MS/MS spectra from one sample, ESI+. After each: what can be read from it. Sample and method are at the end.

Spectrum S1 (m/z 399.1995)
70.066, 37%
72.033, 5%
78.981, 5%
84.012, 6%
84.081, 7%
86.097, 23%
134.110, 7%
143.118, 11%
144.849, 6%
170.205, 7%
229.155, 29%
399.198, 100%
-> Fragments with one fitting formula: 143.118 C7H15N2O+, 84.081 C5H10N+. No formula scored well. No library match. RT 3.0 min.

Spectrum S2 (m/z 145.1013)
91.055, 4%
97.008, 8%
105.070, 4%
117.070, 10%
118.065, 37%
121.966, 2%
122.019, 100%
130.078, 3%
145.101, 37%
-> Composition C11H13+; not identified further. A better scan would help confirm this. Some main peaks are unassigned, so the spectrum may be mixed. RT 3.0 min.

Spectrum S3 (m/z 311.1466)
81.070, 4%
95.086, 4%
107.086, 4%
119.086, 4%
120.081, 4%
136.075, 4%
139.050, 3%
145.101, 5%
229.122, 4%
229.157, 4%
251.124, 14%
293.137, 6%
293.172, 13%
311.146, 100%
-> Mass differences fit H2O to 293.137. Fragments with one fitting formula: 145.101 C11H13+, 139.050 C6H7N2O2+, 136.075 C8H10NO+, 120.081 C8H10N+, 119.086 C9H11+, 107.086 C8H11+, 95.086 C7H11+, 81.070 C6H9+. No formula scored well. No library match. RT 3.0 min.

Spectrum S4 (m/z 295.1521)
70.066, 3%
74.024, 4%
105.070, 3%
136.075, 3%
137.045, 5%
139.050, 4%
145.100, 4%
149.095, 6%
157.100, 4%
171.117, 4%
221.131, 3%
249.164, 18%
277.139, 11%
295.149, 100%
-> Mass differences fit C6H10O4 to 149.095. Fragments with one fitting formula: 171.117 C13H15+, 105.070 C8H9+, 74.024 C2H4NO2+, 70.066 C4H8N+. No formula scored well. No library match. RT 3.0 min.

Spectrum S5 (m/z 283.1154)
69.071, 3% (C5H9+)
81.070, 3% (C6H9+)
91.055, 3% (C7H7+ (loss of C5H13NaO6))
93.070, 3% (C7H9+ (loss of C5H11NaO6))
142.077, 3% (C11H10+•)
145.065, 3% (C10H9O+ (loss of C2H11NaO5))
145.101, 3% (C11H13+ (loss of CH7NaO6))
183.117, 3%
195.117, 7%
207.116, 3%
209.115, 8% (C10H18NaO3+ (loss of C2H2O3))
237.164, 10%
265.104, 13% (C12H18NaO5+ (loss of H2O))
283.116, 100% (C12H20NaO6+ precursor)
-> Tentative composition C12H20NaO6+. A better scan would help confirm this. Confidence 0.82. RT 3.0 min.

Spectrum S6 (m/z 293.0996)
166.087, 13%
167.090, 15%
168.102, 16%
178.061, 9%
204.102, 13%
229.123, 11%
229.159, 9%
231.099, 17% (C12H16NaO3+ (loss of CH2O3))
247.133, 7%
274.119, 11%
275.089, 100% (C13H16NaO5+ (loss of H2O))
275.124, 10%
276.091, 6%
293.099, 31% (C13H18NaO6+ precursor)
-> C13H18NaO6+; most likely C13H18O6 as [M+Na]+. No structure assigned. Confidence 0.73. RT 3.0 min.

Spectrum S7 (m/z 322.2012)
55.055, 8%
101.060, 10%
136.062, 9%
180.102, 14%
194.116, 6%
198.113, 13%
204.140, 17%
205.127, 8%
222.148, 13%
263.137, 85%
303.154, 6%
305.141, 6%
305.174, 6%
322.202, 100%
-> Composition C18H28NO4+; not identified further. A better scan would help confirm this. RT 3.0 min.

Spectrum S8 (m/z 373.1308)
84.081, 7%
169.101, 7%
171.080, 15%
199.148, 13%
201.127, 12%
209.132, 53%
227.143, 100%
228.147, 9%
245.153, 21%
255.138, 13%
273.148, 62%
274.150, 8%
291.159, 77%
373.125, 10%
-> Fragments with one fitting formula: 169.101 C13H13+, 84.081 C5H10N+. Tentative formulas, best first: C17H25O7S+ (score 0.19, explains 71%). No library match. RT 3.0 min.

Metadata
Species: Rattus norvegicus
Instrument: Q Exactive
Latitude and longitude as deposited: 42.06 N, 87.67 W
Treatment: control diet
Strain: Sprague Dawley
Extract: methanol-water methanol-water (1:1)
Method: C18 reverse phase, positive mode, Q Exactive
Time: time point 2
Material: feces
Study: ONR Primary - Stool and Plasma
MassIVE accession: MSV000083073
